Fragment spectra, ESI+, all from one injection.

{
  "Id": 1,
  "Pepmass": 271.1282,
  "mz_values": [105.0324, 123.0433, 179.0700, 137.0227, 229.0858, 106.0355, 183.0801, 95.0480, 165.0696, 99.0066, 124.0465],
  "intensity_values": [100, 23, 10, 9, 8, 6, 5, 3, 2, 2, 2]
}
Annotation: Tentative composition C15H20NaO3+. It comes off at 6.4 min.
Assigned peaks: 105.0324 = C7H5O+; 123.0433 = C7H7O2+; 137.0227 = C7H5O3+; 179.0700 = C10H11O3+; 183.0801 = C13H11O+

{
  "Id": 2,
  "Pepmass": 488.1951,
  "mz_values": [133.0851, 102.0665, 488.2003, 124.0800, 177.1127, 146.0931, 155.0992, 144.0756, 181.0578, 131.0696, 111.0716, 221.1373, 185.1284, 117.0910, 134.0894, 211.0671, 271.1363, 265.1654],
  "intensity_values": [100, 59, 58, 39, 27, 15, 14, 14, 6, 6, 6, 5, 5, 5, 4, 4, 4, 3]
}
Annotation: C22H31N3NaO8+; most likely C22H31N3O8 as [M+Na]+. No structure assigned. Another ion of the same compound would help confirm this. It comes off at 6.4 min.
Assigned peaks: 102.0665 = C3H8N3O+; 117.0910 = C6H13O2+; 131.0696 = C6H11O3+; 133.0851 = C6H13O3+; 144.0756 = C5H10N3O2+; 211.0671 = C7H12N2NaO4+; 221.1373 = C10H21O5+; 488.2003 = precursor

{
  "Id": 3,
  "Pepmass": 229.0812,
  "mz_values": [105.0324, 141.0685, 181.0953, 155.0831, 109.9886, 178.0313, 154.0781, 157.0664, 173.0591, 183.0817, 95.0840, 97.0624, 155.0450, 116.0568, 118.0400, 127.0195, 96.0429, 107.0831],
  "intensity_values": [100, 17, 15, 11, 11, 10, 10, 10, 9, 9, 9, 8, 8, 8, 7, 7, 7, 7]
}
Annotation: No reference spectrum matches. Tentative formulas, best first: C9H13N2O5+, score 0.13. Neutral losses: C2H2O3 to 155.0831. It comes off at 6.5 min.

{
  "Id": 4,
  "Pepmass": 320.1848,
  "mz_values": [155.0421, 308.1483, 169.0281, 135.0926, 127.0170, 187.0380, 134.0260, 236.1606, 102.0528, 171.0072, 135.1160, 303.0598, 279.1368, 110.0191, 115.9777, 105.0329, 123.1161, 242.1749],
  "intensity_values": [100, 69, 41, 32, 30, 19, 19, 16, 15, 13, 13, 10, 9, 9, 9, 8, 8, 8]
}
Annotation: Tentative composition C15H30NO4S+. A better scan would help confirm this. Some main peaks are unassigned, so the spectrum may be mixed. It comes off at 6.5 min.

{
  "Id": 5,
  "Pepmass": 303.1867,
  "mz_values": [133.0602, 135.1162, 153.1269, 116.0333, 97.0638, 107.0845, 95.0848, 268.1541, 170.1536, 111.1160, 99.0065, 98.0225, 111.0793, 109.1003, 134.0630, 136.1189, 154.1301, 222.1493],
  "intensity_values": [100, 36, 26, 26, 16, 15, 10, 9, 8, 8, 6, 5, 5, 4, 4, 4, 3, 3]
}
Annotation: C14H27N2O5+; most likely C14H26N2O5 as [M+H]+. No structure assigned. A better scan would help confirm this. It comes off at 6.5 min.
Assigned peaks: 95.0848 = C7H11+; 97.0638 = C6H9O+; 98.0225 = C4H4NO2+; 99.0065 = C4H3O3+; 107.0845 = C8H11+; 109.1003 = C8H13+; 111.0793 = C7H11O+; 111.1160 = C8H15+; 116.0333 = C4H6NO3+; 133.0602 = C4H9N2O3+; 135.1162 = C10H15+; 153.1269 = C10H17O+; 170.1536 = C10H20NO+; 268.1541 = C14H22NO4+

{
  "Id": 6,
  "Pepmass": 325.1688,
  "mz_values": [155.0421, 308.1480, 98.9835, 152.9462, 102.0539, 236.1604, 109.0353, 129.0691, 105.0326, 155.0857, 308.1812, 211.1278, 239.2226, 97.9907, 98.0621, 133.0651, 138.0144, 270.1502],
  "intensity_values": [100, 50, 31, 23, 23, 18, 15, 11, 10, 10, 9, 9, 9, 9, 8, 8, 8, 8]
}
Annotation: Tentative composition C14H26N2NaO5+. It comes off at 6.5 min.
Possible structures for C14H26N2O5 [M+Na]+ (probability): 3-hydroxydecanoyl asparagine, CCCCCCCC(O)CC(=O)NC(CC(N)=O)C(=O)O (in silico) 0.11; none of these 0.89
Assigned peaks: 102.0539 = C4H8NO2+; 105.0326 = C7H5O+; 109.0353 = C3H6N2NaO+; 129.0691 = C10H9+; 133.0651 = C9H9O+; 138.0144 = C4H5NNaO3+; 155.0421 = C4H8N2NaO3+; 155.0857 = C12H11+; 308.1480 = C14H23NNaO5+

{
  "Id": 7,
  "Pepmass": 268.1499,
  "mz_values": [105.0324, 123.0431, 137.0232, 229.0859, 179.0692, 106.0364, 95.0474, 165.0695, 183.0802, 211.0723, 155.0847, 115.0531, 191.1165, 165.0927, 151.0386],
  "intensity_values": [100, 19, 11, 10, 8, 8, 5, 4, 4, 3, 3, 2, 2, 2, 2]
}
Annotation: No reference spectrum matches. Tentative formulas, best first: C14H22NO4+, score 0.17. It comes off at 6.5 min.

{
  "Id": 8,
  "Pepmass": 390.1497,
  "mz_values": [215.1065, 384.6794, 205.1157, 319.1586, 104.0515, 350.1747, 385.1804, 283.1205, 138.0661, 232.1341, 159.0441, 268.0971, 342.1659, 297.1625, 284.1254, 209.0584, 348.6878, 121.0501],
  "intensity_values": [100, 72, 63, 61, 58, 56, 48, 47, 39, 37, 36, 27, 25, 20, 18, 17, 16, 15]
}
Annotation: The ion is C20H24NO7+. A better scan would help confirm this. Some main peaks are unassigned, so the spectrum may be mixed. It comes off at 6.5 min.

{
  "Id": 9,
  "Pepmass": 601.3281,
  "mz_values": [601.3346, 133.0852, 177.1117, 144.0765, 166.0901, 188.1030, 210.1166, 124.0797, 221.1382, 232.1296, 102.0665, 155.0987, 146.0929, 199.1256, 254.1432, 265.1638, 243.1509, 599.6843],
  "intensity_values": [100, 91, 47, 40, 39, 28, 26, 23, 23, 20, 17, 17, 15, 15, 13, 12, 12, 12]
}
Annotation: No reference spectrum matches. Tentative formulas, best first: C27H54O12P+, score 0.20. It comes off at 6.7 min.

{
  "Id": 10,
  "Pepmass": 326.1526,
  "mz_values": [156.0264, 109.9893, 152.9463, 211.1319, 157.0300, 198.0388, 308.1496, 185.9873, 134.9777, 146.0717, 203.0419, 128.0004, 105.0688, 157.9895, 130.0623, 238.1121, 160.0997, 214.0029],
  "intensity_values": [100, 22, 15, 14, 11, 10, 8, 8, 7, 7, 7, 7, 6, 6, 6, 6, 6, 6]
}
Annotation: C14H25NNaO6+; most likely C14H25NO6 as [M+Na]+. No structure assigned. Class: Carboxylic acids and derivatives. Another ion of the same compound would help confirm this. It comes off at 6.8 min.
Assigned peaks: 105.0688 = C8H9+; 130.0623 = C7H9NNa+; 211.1319 = C12H19O3+

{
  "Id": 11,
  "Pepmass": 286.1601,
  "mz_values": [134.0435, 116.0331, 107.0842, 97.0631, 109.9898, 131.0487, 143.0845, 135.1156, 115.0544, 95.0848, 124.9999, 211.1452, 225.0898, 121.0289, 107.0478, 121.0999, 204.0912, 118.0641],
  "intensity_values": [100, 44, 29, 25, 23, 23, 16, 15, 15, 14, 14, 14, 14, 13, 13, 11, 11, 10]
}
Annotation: Tentative composition C14H24NO5+. A better scan would help confirm this. It comes off at 6.8 min.
Assigned peaks: 95.0848 = C7H11+; 97.0631 = C6H9O+; 107.0478 = C7H7O+; 107.0842 = C8H11+; 115.0544 = C9H7+; 116.0331 = C4H6NO3+; 118.0641 = C8H8N+; 121.0289 = C7H5O2+; 121.0999 = C9H13+; 131.0487 = C9H7O+; 134.0435 = C4H8NO4+; 135.1156 = C10H15+; 143.0845 = C11H11+

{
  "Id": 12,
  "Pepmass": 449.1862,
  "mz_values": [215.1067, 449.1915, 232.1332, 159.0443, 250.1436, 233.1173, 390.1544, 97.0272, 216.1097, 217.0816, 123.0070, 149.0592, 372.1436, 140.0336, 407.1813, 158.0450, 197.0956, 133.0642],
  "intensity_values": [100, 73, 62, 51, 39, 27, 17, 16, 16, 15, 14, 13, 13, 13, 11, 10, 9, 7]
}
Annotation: [M+H]+ of C22H28N2O8; a weak lead is CC(=O)NC1CC(=O)OC1C(O)C(=O)NC(CC(C)C)C1Cc2cccc(O)c2C(=O)O1 or something close to it. It comes off at 6.8 min.
Possible structures for C22H28N2O8 [M+H]+ (probability): CC(=O)NC1CC(=O)OC1C(O)C(=O)NC(CC(C)C)C1Cc2cccc(O)c2C(=O)O1 0.42; none of these 0.58
Assigned peaks: 97.0272 = C5H5O2+; 133.0642 = C9H9O+; 140.0336 = C6H6NO3+; 149.0592 = C9H9O2+; 158.0450 = C6H8NO4+; 159.0443 = C10H7O2+; 197.0956 = C14H13O+; 215.1067 = C14H15O2+; 217.0816 = C8H13N2O5+; 232.1332 = C14H18NO2+; 233.1173 = C14H17O3+; 250.1436 = C14H20NO3+; 372.1436 = C20H22NO6+; 390.1544 = C20H24NO7+; 407.1813 = C20H27N2O7+; 449.1915 = precursor

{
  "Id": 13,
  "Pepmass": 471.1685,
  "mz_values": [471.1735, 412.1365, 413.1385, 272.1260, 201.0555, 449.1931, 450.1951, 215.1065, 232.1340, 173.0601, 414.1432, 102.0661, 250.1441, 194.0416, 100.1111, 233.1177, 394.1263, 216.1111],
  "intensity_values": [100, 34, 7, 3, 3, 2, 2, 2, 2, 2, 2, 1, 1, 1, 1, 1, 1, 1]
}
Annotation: [M+Na]+ of C22H28N2O8; best candidate, uncertain: CC(=O)NC1CC(=O)OC1C(O)C(=O)NC(CC(C)C)C1Cc2cccc(O)c2C(=O)O1. It comes off at 6.9 min.
Possible structures for C22H28N2O8 [M+Na]+ (probability): CC(=O)NC1CC(=O)OC1C(O)C(=O)NC(CC(C)C)C1Cc2cccc(O)c2C(=O)O1 0.63; none of these 0.37
Assigned peaks: 173.0601 = C11H9O2+; 215.1065 = C14H15O2+; 232.1340 = C14H18NO2+; 471.1735 = precursor

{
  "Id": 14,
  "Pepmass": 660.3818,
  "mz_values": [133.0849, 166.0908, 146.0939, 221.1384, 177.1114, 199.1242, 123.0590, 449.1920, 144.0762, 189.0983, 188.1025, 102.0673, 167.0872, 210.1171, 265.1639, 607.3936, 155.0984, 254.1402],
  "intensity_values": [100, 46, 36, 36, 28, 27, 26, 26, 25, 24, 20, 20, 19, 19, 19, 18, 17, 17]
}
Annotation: Tentative composition C28H58N3O14+. It comes off at 6.9 min.
Possible structures for C28H57N3O14 [M+H]+ (probability): [N-]=[N+]=NCCOCCOCCOCCOCCOCCOCCOCCOCCOCCOCCOCCOCCOCCO 0.21; none of these 0.79
Assigned peaks: 133.0849 = C6H13O3+; 144.0762 = C5H10N3O2+; 146.0939 = C10H12N+; 188.1025 = C7H14N3O3+; 199.1242 = C13H15N2+; 221.1384 = C10H21O5+; 265.1639 = C12H25O6+; 449.1920 = C15H33N2O13+

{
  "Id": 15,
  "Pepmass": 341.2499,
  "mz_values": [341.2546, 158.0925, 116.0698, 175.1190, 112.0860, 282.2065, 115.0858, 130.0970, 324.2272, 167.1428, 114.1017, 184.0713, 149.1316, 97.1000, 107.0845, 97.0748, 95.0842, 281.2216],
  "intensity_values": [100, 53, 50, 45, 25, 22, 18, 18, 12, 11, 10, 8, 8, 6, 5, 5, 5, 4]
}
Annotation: Probably FA 11:1 amide of arginine, C17H32N4O3, as [M+H]+. It comes off at 6.9 min.
Assigned peaks: 95.0842 = C7H11+; 97.0748 = C5H9N2+; 97.1000 = C7H13+; 107.0845 = C8H11+; 112.0860 = C5H10N3+; 114.1017 = C5H12N3+; 115.0858 = C5H11N2O+; 116.0698 = C5H10NO2+; 130.0970 = C5H12N3O+; 149.1316 = C11H17+; 158.0925 = C6H12N3O2+; 167.1428 = C11H19O+; 175.1190 = C6H15N4O2+; 184.0713 = C7H10N3O3+; 281.2216 = C16H29N2O2+; 282.2065 = C16H28NO3+; 324.2272 = C17H30N3O3+; 341.2546 = precursor

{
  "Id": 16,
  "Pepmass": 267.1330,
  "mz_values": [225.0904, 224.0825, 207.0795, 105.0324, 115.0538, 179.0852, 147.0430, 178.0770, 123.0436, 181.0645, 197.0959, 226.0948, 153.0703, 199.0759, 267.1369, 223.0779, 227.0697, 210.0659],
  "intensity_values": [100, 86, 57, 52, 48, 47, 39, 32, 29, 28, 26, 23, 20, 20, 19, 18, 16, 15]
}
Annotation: Reads as calcium adduct ion (CaC9H25NO5+). It comes off at 6.9 min.

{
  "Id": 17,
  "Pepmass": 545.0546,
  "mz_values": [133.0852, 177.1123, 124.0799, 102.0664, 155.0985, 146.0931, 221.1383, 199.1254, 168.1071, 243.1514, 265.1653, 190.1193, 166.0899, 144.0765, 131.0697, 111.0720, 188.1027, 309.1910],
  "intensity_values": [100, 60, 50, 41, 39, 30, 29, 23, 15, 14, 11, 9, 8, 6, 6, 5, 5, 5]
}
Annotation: Tentative composition C26H17N4O6S2+. Another ion of the same compound would help confirm this. It comes off at 7.0 min.

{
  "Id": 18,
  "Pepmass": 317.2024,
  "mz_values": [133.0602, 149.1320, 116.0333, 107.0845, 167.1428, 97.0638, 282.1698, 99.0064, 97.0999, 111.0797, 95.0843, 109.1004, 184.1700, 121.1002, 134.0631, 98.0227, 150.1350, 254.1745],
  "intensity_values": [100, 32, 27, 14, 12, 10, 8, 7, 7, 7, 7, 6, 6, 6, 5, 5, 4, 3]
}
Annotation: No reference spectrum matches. Tentative formulas, best first: C15H29N2O5+, score 0.09. Fragments with one fitting formula: 116.0333 C4H6NO3+, 97.0999 C7H13+. It comes off at 7.0 min.

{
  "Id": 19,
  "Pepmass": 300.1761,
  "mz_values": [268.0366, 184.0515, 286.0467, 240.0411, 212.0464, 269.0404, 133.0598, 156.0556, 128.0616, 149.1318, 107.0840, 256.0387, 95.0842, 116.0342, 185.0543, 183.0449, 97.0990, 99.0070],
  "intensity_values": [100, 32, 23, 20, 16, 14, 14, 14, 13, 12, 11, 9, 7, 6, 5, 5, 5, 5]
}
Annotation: Tentative composition C15H26NO5+. A better scan would help confirm this. Some main peaks are unassigned, so the spectrum may be mixed. It comes off at 7.0 min.

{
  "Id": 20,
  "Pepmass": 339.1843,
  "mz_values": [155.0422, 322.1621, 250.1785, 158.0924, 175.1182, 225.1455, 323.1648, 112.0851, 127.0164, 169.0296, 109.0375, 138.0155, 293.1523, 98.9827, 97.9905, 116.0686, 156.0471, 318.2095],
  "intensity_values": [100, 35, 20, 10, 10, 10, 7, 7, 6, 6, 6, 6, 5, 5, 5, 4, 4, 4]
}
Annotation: C15H28N2NaO5+; most likely C15H28N2O5 as [M+Na]+. No structure assigned. It comes off at 7.0 min.
Possible structures for C15H28N2O5 [M+Na]+ (probability): 3-hydroxyundecanoyl asparagine, CCCCCCCCC(O)CC(=O)NC(CC(N)=O)C(=O)O (in silico) 0.13; none of these 0.87
Assigned peaks: 116.0686 = C5H10NO2+; 138.0155 = C4H5NNaO3+; 155.0422 = C4H8N2NaO3+; 158.0924 = C9H13NNa+; 175.1182 = C9H16N2Na+; 322.1621 = C15H25NNaO5+

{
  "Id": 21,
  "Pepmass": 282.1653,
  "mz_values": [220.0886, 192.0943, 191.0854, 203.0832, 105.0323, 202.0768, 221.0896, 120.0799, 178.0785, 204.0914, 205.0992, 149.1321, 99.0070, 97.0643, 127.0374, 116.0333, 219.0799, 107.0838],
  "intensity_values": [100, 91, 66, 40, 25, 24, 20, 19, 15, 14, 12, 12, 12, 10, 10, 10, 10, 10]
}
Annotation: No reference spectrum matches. Formula: undetermined. Fragments with one fitting formula: 149.1321 C11H17+. It comes off at 7.1 min.

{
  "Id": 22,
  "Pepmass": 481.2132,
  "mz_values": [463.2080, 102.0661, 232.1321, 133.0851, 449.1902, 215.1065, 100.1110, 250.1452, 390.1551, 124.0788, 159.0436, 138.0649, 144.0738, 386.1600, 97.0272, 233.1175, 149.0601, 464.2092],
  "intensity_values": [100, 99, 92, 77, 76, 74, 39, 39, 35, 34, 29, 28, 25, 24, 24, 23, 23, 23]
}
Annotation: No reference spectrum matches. Formula: undetermined. Neutral losses: CH4O to 449.1902. Fragments with one fitting formula: 100.1110 C6H14N+. It comes off at 7.1 min.

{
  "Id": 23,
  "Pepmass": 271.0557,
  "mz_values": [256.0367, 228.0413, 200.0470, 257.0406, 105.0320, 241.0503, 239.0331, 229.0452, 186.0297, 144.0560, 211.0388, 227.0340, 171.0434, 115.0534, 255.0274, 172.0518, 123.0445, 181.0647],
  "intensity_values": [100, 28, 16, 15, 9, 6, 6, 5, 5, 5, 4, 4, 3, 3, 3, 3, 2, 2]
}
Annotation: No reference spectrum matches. Tentative formulas, best first: C15H11O5+, score 0.21. It comes off at 7.2 min.

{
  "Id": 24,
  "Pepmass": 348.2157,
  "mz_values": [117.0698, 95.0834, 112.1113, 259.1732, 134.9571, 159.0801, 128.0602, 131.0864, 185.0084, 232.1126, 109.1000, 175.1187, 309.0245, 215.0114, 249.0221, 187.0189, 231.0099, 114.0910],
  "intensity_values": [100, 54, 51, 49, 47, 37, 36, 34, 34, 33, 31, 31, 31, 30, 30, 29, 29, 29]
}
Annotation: Tentative composition C20H30NO4+. It comes off at 7.3 min.

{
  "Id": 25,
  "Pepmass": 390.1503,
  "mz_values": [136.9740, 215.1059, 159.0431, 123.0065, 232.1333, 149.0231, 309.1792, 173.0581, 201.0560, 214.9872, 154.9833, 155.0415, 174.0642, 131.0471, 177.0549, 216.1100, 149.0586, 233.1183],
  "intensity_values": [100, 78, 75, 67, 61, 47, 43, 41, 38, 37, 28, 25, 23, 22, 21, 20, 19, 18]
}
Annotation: Tentative composition C20H24NO7+. It comes off at 7.5 min.
Possible structures for C20H23NO7 [M+H]+ (probability): AI-77-F, CC(C)CC(NC(=O)C(O)C1C=CC(=O)O1)C1Cc2cccc(O)c2C(=O)O1 0.34; none of these 0.66
Assigned peaks: 131.0471 = C9H7O+; 149.0231 = C8H5O3+; 149.0586 = C9H9O2+; 159.0431 = C10H7O2+; 173.0581 = C11H9O2+; 177.0549 = C10H9O3+; 215.1059 = C14H15O2+; 232.1333 = C14H18NO2+

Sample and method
Species: Photorhabdus or Xenorhabdus
Acquired on: impact
Preparation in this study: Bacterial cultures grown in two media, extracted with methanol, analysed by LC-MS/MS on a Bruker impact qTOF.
Material: bacterial culture extract
Method: Bruker impact qTOF LC-MS/MS
Extract: methanol
Data set: PhotoXeno Thai screen
Tags: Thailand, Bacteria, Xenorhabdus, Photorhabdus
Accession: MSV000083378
